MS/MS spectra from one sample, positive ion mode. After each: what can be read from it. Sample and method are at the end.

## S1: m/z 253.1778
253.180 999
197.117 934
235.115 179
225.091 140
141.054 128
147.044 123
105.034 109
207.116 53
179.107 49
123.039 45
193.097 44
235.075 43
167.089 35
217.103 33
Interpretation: Ranked ion formulas (unconfirmed): C15H25O3+ (score 0.39, explains 38%). Neutral losses: C4H8 to 197.117. Retention 19.9 min.

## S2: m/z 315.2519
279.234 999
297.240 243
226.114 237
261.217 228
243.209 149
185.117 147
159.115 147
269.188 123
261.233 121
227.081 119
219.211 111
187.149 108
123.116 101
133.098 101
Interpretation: C18H35O4+; most likely C18H34O4 as [M+H]+. No structure assigned. Retention 19.3 min.
Fragment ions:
- 123.116 = C9H15+ (C9H20O4 lost)
- 185.117 = C10H17O3+ (C8H18O lost)
- 219.211 = C16H27+ (C2H8O4 lost)
- 243.209 = C18H27+ (H8O4 lost)
- 279.234 = C18H31O2+ (2 H2O lost)
- 297.240 = C18H33O3+ (H2O lost)

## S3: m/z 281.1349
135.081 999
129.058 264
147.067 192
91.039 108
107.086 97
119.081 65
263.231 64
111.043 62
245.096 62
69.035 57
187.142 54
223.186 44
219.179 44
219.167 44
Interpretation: Ranked ion formulas (unconfirmed): C10H21N2O7+ (score 0.13, explains 63%). Small ions: 107.086 C8H11+. Retention 19.9 min.

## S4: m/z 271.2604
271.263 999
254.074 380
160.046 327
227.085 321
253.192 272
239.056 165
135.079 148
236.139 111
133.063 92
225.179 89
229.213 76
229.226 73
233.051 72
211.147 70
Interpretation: Ion formula probably C17H35O2+. This scan alone may not settle the call. Retention 19.4 min.

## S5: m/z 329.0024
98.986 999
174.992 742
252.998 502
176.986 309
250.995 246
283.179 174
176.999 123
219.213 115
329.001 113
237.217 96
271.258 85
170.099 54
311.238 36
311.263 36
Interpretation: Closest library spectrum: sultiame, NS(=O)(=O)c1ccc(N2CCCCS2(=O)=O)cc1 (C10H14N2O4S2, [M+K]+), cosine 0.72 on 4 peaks; too weak to name it. Retention 19.2 min.

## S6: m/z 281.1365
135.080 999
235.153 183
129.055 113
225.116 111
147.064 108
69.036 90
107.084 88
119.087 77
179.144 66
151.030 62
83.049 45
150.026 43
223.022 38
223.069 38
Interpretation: Ion formula probably C15H21O5+. Retention 19.4 min.
Fragment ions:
- 83.049 = C5H7O+ (C10H14O4 lost)
- 119.087 = C9H11+ (C6H10O5 lost)
- 129.055 = C6H9O3+ (C9H12O2 lost)
- 135.080 = C9H11O+ (C6H10O4 lost)
- 147.064 = C6H11O4+ (C9H10O lost)
- 179.144 = C12H19O+ (C3H2O4 lost)

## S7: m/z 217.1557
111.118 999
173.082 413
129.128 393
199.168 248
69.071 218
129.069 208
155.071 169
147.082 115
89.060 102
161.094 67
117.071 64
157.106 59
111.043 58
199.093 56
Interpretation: Small ions: 111.118 C8H15+, 89.060 C4H9O2+, 69.071 C5H9+. Retention 19.5 min.

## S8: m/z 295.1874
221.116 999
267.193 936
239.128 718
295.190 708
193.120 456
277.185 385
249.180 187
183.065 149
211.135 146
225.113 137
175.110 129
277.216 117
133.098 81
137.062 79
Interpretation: C17H27O4+; most likely C17H26O4 as [M+H]+. No structure assigned. This scan alone may not settle the call. Retention 19.2 min.
Fragment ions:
- 137.062 = C8H9O2+ (C9H18O2 lost)
- 175.110 = C12H15O+ (C5H12O3 lost)
- 183.065 = C9H11O4+ (C8H16 lost)
- 211.135 = C12H19O3+ (C5H8O lost)
- 221.116 = C13H17O3+ (C4H10O lost)
- 225.113 = C12H17O4+ (C5H10 lost)
- 239.128 = C13H19O4+ (C4H8 lost)
- 267.193 = C16H27O3+ (CO lost)
- 295.190 = C17H27O4+ (precursor)

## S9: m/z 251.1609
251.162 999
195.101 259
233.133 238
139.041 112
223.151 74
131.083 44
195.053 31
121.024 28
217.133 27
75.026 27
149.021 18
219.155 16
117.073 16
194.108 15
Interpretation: Neutral losses: C4H8 to 195.101. Retention 19.7 min.

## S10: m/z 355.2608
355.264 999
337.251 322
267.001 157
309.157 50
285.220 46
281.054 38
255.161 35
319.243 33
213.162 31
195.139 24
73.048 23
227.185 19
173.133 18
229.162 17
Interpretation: Ion formula probably C24H35O2+. Retention 19.8 min.
Fragment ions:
- 173.133 = C13H17+ (C11H18O2 lost)
- 195.139 = C12H19O2+ (C12H16 lost)
- 213.162 = C16H21+ (C8H14O2 lost)
- 285.220 = C20H29O+ (C4H6O lost)
- 319.243 = C24H31+ (2 H2O lost)
- 337.251 = C24H33O+ (H2O lost)
- 355.264 = C24H35O2+ (precursor)

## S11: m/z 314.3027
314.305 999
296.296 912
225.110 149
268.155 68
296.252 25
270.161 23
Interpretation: Ion formula probably C19H40NO2+. Retention 19.5 min.
Fragment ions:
- 296.296 = C19H38NO+ (H2O lost)
- 314.305 = C19H40NO2+ (precursor)

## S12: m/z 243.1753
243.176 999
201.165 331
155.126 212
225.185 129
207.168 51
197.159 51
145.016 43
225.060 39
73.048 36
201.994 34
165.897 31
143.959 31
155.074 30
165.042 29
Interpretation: Neutral losses: C2H2O to 201.165. Retention 19.8 min.

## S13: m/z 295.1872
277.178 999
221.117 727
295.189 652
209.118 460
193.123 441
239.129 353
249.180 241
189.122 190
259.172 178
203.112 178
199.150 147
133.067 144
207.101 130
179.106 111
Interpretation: Ion formula probably C17H27O4+. Retention 19.9 min.
Fragment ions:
- 179.106 = C11H15O2+ (C6H12O2 lost)
- 193.123 = C12H17O2+ (C5H10O2 lost)
- 199.150 = C15H19+ (C2H8O4 lost)
- 207.101 = C12H15O3+ (C5H12O lost)
- 209.118 = C12H17O3+ (C5H10O lost)
- 221.117 = C13H17O3+ (C4H10O lost)
- 239.129 = C13H19O4+ (C4H8 lost)
- 259.172 = C17H23O2+ (2 H2O lost)
- 277.178 = C17H25O3+ (H2O lost)
- 295.189 = C17H27O4+ (precursor)

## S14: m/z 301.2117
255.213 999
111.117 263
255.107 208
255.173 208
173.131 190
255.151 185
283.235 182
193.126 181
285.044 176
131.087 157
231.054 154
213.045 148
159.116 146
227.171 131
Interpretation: Neutral losses: C2H6O to 255.173. Small ions: 111.117 C8H15+. Retention 19.6 min.

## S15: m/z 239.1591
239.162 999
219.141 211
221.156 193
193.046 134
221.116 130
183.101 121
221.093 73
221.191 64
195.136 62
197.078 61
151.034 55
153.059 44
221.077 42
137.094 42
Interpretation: Ion formula probably C12H24NaO3+. Another ion of the same compound would help confirm this. Retention 19.3 min.

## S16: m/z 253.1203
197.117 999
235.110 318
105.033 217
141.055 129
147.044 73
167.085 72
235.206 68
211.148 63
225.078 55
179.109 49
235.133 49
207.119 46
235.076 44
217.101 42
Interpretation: Ranked ion formulas (unconfirmed): C12H17N2O4+ (score 0.17, explains 59%). Neutral losses: H2O to 235.110. Retention 19.8 min.

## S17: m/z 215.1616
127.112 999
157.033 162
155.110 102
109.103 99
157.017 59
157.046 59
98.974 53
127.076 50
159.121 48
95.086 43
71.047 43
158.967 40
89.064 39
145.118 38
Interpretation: C12H23O3+; most likely C12H22O3 as [M+H]+. No structure assigned. This scan alone may not settle the call. Retention 19.5 min.
Fragment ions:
- 71.047 = C4H7O+ (C8H16O2 lost)
- 95.086 = C7H11+ (C5H12O3 lost)
- 109.103 = C8H13+ (C4H10O3 lost)
- 127.076 = C7H11O2+ (C5H12O lost)
- 127.112 = C8H15O+ (C4H8O2 lost)

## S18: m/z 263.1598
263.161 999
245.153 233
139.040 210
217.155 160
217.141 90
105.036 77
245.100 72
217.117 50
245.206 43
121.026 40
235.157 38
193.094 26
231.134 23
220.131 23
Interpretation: Neutral losses: CH4O to 231.134, CH2O2 to 217.155, C2H6O to 217.117. Retention 19.6 min.

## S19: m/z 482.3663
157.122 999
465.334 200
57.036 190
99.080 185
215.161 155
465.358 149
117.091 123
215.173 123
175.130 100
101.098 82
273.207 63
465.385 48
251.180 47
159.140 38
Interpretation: C24H52NO8+; most likely C24H48O8 as [M+NH4]+. No structure assigned. This scan alone may not settle the call. Retention 19.4 min.
Candidates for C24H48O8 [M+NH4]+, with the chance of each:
- CCC(C)(C)C(=O)OCCCOCCCOCCCOCCCOCCCOCCCO: 0.08
- C=CCOCC(C)OCC(C)OCC(C)OCC(C)OCC(C)OCC(C)OCC(C)O (in silico): 0.07
- other: 0.85
Fragment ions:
- 99.080 = C6H11O+
- 117.091 = C6H13O2+
- 157.122 = C9H17O2+
- 251.180 = C19H23+

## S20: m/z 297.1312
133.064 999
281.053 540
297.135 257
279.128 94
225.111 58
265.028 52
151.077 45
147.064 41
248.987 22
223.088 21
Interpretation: Reads as siloxane background ion. Retention 19.4 min.

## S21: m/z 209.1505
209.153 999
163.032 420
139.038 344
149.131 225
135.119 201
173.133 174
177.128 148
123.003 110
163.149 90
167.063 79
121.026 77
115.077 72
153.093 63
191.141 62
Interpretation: Ion formula probably C13H21O2+. Retention 19.7 min.

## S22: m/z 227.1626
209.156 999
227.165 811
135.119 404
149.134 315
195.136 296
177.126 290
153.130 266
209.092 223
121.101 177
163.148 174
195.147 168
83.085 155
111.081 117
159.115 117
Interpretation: Ion formula probably C13H23O3+. Retention 19.5 min.
Candidates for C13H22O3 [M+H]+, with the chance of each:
- Methyl dihydrojasmonate, CCCCCC1C(=O)CCC1CC(=O)OC: 0.17
- other: 0.83
Fragment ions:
- 83.085 = C6H11+ (C7H12O3 lost)
- 111.081 = C7H11O+ (C6H12O2 lost)
- 121.101 = C9H13+ (C4H10O3 lost)
- 135.119 = C10H15+ (C3H8O3 lost)
- 149.134 = C11H17+ (C2H6O3 lost)
- 159.115 = C12H15+ (CH8O3 lost)
- 163.148 = C12H19+ (CH2O2 + H2O lost)
- 177.126 = C12H17O+ (CH6O2 lost)
- 209.156 = C13H21O2+ (H2O lost)
- 227.165 = C13H23O3+ (precursor)

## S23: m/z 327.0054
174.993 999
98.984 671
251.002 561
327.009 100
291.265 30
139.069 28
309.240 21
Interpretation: Ion formula probably C9H19Cl3O4P+. Retention 19.2 min.

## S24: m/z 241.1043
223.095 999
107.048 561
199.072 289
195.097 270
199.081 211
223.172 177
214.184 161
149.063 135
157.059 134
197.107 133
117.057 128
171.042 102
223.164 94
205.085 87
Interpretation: Ion formula probably C12H17O5+. This scan alone may not settle the call. Retention 19.4 min.

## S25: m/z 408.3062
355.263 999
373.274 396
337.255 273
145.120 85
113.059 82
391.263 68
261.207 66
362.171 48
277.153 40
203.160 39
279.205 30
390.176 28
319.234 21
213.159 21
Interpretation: Tentatively 7alpha-hydroxy-3-oxo-5beta-cholan-24-oate, CC(CCC(=O)O)C1CCC2C3C(O)CC4CC(=O)CCC4(C)C3CCC12C or a related isomer (C24H38O4, [M+NH4]+). This scan alone may not settle the call. Retention 19.8 min.
Candidates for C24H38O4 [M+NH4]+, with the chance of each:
- 12alpha-hydroxy-3-oxo-5beta-cholan-24-oate, CC(CCC(=O)O)C1CCC2C3CCC4CC(=O)CCC4(C)C3CC(O)C12C: 0.23
- 7alpha-hydroxy-3-oxo-5beta-cholan-24-oate, CC(CCC(=O)O)C1CCC2C3C(O)CC4CC(=O)CCC4(C)C3CCC12C: 0.17
- CC(CCC(=O)O)C1CCC2C3CC(=O)C4CC(O)CCC4(C)C3CCC12C: 0.03
- other: 0.57
Fragment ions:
- 113.059 = C6H9O2+
- 261.207 = C14H29O4+ (C10H13N lost)
- 337.255 = C24H33O+ (H9NO3 lost)
- 355.263 = C24H35O2+ (2 H2O + NH3 lost)
- 373.274 = C24H37O3+ (H2O + NH3 lost)

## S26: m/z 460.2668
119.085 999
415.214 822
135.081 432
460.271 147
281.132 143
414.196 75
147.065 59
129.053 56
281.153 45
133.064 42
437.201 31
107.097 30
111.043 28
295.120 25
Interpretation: Ion formula probably C26H38NO6+. Retention 19.3 min.
Fragment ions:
- 119.085 = C9H11+
- 129.053 = C6H9O3+
- 133.064 = C9H9O+
- 135.081 = C9H11O+
- 147.065 = C6H11O4+
- 281.153 = C19H21O2+ (C7H17NO4 lost)
- 415.214 = C24H31O6+ (C2H7N lost)
- 460.271 = C26H38NO6+ (precursor)

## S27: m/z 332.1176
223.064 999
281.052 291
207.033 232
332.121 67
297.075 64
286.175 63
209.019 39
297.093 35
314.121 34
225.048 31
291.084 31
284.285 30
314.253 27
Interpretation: Reads as siloxane background ion. Retention 19.5 min.

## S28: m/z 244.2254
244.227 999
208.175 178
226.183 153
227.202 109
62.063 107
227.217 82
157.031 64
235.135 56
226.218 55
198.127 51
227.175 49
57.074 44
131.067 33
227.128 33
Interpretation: Ion formula probably C14H30NO2+. Retention 19.5 min.

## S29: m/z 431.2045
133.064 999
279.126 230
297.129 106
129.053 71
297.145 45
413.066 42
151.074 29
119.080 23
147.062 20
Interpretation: C24H31O7+; most likely C24H30O7 as [M+H]+. No structure assigned. Retention 19.6 min.
Fragment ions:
- 129.053 = C6H9O3+
- 133.064 = C9H9O+
- 279.126 = C15H19O5+ (C9H12O2 lost)
- 297.129 = C22H17O+ (C2H14O6 lost)

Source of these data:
Organism or sample type: Aspergillus sydowii
Instrument: TripleTOF 5600
Material: culture supernatant
Time: 4 days
Method: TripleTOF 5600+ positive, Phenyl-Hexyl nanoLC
Strain: EXF-12860
Treatment: 1 M NaCl (optimal)
Dataset: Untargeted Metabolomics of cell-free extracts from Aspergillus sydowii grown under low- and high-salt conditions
